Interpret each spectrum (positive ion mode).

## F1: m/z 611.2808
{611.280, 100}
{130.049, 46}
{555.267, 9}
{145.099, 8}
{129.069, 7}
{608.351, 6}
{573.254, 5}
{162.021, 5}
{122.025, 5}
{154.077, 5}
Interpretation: By mass alone: 130.049 C5H8NO3+, 129.069 C10H9+. tR 7.4 min.

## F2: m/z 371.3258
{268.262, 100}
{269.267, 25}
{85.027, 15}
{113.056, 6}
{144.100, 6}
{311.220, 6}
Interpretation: Ion formula probably C21H43N2O3+. This scan alone may not settle the call. tR 7.5 min.
Assigned peaks: m/z 268.262 C17H34NO+; m/z 144.100 C7H14NO2+

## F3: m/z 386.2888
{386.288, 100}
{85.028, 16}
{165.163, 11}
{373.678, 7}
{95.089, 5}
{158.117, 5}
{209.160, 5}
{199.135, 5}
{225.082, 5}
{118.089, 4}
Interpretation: Ion formula probably C21H40NO5+. tR 6.8 min.

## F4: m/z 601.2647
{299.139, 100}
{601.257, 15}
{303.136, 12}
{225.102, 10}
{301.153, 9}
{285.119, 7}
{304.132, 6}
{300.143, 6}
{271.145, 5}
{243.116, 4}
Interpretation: C33H37N4O7+; most likely C33H36N4O7 as [M+H]+. No structure assigned. Likely class: Tetrapyrroles and derivatives. tR 6.7 min.
Assigned peaks: m/z 601.257 precursor; m/z 304.132 C20H18NO2+; m/z 303.136 C21H19O2+; m/z 301.153 C17H21N2O3+; m/z 299.139 C17H19N2O3+; m/z 243.116 C19H15+; m/z 225.102 C14H13N2O+

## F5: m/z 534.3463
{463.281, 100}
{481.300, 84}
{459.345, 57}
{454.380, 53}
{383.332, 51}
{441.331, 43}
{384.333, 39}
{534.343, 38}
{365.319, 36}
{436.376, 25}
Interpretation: Ion formula probably C27H52NO7S+. Another ion of the same compound would help confirm this. tR 7.3 min.

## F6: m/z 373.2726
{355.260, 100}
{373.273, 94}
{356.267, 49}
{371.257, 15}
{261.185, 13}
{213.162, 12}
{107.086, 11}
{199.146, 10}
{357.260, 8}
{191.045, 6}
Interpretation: C24H37O3+; most likely C24H36O3 as [M+H]+. No structure assigned. tR 6.5 min.
Assigned peaks: m/z 373.273 precursor; m/z 355.260 C24H35O2+ loss of H2O; m/z 213.162 C16H21+; m/z 107.086 C8H11+

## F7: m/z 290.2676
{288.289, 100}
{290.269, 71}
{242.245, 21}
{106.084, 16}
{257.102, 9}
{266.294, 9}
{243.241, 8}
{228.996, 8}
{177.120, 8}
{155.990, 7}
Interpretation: Ion formula probably C16H36NO3+. This scan alone may not settle the call. Much of the strong signal is not assigned to this ion. tR 6.9 min.

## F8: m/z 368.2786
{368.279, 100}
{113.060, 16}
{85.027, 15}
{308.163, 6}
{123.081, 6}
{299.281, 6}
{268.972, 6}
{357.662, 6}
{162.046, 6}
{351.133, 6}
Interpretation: Ion formula probably C21H38NO4+. tR 7.1 min.

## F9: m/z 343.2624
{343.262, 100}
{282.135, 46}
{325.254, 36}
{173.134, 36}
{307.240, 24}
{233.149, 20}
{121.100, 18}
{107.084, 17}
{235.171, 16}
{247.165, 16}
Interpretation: Ion formula probably C23H35O2+. tR 7.3 min.

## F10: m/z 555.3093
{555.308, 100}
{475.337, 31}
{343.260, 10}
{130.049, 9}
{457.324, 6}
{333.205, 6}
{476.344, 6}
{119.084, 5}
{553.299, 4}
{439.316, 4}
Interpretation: By mass alone: 130.049 C5H8NO3+. tR 6.6 min.

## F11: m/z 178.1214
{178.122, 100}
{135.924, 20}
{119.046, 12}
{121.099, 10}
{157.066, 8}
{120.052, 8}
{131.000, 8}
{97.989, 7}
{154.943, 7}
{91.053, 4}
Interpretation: Ion formula C11H16NO+; adduct and structure open. This scan alone may not settle the call. tR 7.6 min.

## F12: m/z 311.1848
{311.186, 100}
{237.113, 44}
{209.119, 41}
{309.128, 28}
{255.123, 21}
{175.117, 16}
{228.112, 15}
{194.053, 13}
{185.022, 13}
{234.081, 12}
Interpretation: Unknown. tR 7.0 min.

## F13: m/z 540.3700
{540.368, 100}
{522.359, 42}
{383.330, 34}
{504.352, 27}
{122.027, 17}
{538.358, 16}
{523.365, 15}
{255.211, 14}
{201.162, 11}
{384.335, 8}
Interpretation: Ion formula probably C30H54NO5S+. This scan alone may not settle the call. tR 6.9 min.
Assigned peaks: m/z 540.368 precursor; m/z 522.359 C30H52NO4S+ loss of H2O; m/z 383.330 C27H43O+; m/z 201.162 C15H21+; m/z 122.027 C3H8NO2S+

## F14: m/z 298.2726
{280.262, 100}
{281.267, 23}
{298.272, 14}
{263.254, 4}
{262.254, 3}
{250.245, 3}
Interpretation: Ion formula probably C18H36NO2+. This scan alone may not settle the call. tR 7.4 min.
Assigned peaks: m/z 298.272 precursor; m/z 280.262 C18H34NO+ loss of H2O

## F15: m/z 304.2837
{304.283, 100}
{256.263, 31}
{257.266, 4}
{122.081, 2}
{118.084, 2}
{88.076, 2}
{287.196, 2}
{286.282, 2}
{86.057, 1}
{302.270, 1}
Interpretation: Ion formula probably C17H38NO3+. This scan alone may not settle the call. tR 7.3 min.
Assigned peaks: m/z 304.283 precursor; m/z 256.263 C16H34NO+ loss of CH4O2; m/z 122.081 C4H12NO3+; m/z 88.076 C4H10NO+

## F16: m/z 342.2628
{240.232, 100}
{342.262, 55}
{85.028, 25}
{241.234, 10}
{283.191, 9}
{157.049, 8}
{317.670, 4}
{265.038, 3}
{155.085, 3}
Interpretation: Ion formula probably C19H36NO4+. Likely class: Fatty Acyls. This scan alone may not settle the call. tR 6.7 min.
Assigned peaks: m/z 342.262 precursor; m/z 240.232 C15H30NO+; m/z 157.049 C7H9O4+; m/z 85.028 C4H5O2+

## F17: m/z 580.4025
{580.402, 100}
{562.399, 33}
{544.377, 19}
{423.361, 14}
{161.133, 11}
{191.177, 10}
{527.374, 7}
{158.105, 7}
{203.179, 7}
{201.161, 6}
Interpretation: Ion formula probably C33H58NO5S+. tR 6.8 min.

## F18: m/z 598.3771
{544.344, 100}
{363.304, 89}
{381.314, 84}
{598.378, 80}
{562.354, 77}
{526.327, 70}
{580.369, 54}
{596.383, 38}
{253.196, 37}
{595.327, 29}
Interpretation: Ion formula probably C32H56NO7S+. tR 7.0 min.
Assigned peaks: m/z 598.378 precursor; m/z 562.354 C32H52NO5S+ loss of 2 H2O; m/z 544.344 C32H50NO4S+ loss of 3 H2O; m/z 526.327 C29H50O6S+•; m/z 381.314 C27H41O+; m/z 253.196 C16H29S+

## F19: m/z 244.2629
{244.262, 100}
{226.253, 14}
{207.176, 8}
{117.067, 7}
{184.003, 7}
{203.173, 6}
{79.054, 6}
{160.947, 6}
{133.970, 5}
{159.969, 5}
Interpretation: Ion formula probably C15H34NO+. tR 7.2 min.

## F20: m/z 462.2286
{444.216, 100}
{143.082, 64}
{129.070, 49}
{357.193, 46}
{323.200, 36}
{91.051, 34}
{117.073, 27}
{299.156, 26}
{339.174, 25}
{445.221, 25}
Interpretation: Tentatively LTE4, CCCCCC=CCC=CC=CC=CC(SCC(N)C(=O)O)C(O)CCCC(=O)O or a related isomer (C23H37NO5S, [M+Na]+). tR 7.2 min.
Assigned peaks: m/z 444.216 C23H35NNaO4S+ loss of H2O; m/z 129.070 C10H9+; m/z 117.073 C6H13S+
Candidates for C23H37NO5S [M+Na]+, with the chance of each: LTE4, CCCCCC=CCC=CC=CC=CC(SCC(N)C(=O)O)C(O)CCCC(=O)O (0.56); 14,15-LTE4 (LMFA03020033), CCCCCC(O)C(C=CC=CC=CCC=CCCCC(=O)O)SCC(N)C(=O)O (0.04); not listed (0.40)

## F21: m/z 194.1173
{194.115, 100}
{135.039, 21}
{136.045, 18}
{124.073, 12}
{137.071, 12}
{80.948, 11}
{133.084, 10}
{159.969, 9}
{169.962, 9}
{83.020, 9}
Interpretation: Ion formula probably C11H16NO2+. This scan alone may not settle the call. tR 7.1 min.

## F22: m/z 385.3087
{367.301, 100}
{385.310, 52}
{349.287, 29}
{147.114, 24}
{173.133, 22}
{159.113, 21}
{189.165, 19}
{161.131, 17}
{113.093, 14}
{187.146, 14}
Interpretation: Ion formula probably C26H41O2+. tR 7.5 min.

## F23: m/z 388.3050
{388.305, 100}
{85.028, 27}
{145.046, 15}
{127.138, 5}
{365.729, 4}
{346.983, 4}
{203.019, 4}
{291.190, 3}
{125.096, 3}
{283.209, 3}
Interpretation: Ion formula probably C21H42NO5+. tR 7.1 min.

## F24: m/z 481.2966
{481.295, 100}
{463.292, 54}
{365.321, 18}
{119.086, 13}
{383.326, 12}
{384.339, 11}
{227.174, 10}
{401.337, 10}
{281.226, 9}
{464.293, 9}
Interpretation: Neutral losses: SO3 to 401.337. By mass alone: 119.086 C9H11+. tR 7.3 min.

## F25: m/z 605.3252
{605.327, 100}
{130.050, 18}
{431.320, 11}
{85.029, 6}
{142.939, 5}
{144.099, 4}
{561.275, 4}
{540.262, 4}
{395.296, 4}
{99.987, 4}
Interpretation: By mass alone: 85.029 C4H5O2+. tR 7.3 min.

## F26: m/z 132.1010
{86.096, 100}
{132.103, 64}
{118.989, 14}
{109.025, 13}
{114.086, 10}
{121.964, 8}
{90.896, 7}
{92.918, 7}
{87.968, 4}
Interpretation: Tentatively Leucine, CC(C)CC(N)C(=O)O or a related isomer (C6H13NO2, [M+H]+). This scan alone may not settle the call. tR 7.2 min.
Assigned peaks: m/z 132.103 precursor; m/z 86.096 C5H12N+ loss of CH2O2
Candidates for C6H13NO2 [M+H]+, with the chance of each: Leucine, CC(C)CC(N)C(=O)O (0.57); Isoleucine, CCC(C)C(N)C(=O)O (0.05); not listed (0.38)

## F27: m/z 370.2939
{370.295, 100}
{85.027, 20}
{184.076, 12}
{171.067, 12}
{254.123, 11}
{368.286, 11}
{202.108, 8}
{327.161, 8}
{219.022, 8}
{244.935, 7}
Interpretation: By mass alone: 85.027 C4H5O2+. tR 7.4 min.

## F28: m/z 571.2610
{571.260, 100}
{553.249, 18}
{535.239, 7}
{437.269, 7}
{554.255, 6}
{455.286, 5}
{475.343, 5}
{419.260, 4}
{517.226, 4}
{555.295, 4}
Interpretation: Neutral losses: H2O to 553.249, 2 H2O to 535.239, 3 H2O to 517.226. tR 6.6 min.

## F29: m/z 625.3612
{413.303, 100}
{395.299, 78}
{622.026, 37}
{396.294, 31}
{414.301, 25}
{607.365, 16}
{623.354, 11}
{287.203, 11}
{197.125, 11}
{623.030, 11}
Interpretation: C33H53O11+; most likely C33H52O11 as [M+H]+. No structure assigned. This scan alone may not settle the call. tR 7.0 min.
Assigned peaks: m/z 413.303 C27H41O3+; m/z 395.299 C20H43O7+

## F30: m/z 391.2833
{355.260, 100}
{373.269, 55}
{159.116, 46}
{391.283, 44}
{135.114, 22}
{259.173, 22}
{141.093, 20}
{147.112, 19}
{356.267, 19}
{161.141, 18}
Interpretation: C24H39O4+; most likely C24H38O4 as [M+H]+. No structure assigned. Much of the strong signal is not assigned to this ion. tR 6.4 min.

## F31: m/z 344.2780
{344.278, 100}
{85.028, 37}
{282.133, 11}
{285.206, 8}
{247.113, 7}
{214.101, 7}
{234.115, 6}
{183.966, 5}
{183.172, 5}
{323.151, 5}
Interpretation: Ion formula C19H38NO4+; adduct and structure open. tR 7.2 min.

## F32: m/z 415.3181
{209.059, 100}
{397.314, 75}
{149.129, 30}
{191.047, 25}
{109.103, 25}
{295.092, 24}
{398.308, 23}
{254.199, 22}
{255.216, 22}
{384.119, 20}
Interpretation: Ion formula probably C27H43O3+. This scan alone may not settle the call. Much of the strong signal is not assigned to this ion. tR 7.0 min.

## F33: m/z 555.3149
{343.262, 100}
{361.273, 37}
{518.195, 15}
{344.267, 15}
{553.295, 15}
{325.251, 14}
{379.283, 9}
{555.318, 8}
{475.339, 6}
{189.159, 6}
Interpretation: Tentatively CC(CC(=O)O)C1CCC2C3C(O)CC4CC(OC5OC(C(=O)O)C(O)C(O)C5O)CCC4(C)C3CCC12C or a related isomer (C29H46O10, [M+H]+). tR 6.5 min.
Assigned peaks: m/z 555.318 precursor; m/z 379.283 C23H39O4+; m/z 361.273 C23H37O3+; m/z 343.262 C23H35O2+; m/z 325.251 C23H33O+
Candidates for C29H46O10 [M+H]+, with the chance of each: CC(CC(=O)O)C1CCC2C3C(O)CC4CC(OC5OC(C(=O)O)C(O)C(O)C5O)CCC4(C)C3CCC12C (0.23); not listed (0.77)

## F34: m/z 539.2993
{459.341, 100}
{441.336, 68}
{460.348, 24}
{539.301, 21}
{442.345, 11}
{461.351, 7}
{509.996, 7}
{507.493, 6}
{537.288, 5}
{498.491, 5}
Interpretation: Ion formula C27H48NaO7S+; adduct and structure open. This scan alone may not settle the call. tR 7.3 min.

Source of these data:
Organism: Mus musculus
MS platform: Bruker impact HD (Q-TOF)
Study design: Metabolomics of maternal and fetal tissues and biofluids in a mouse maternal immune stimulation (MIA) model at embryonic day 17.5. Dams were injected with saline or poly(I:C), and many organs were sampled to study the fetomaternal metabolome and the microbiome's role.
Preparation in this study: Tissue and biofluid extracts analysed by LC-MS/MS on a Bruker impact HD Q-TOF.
This injection: time: embryonic day 17.5
Study: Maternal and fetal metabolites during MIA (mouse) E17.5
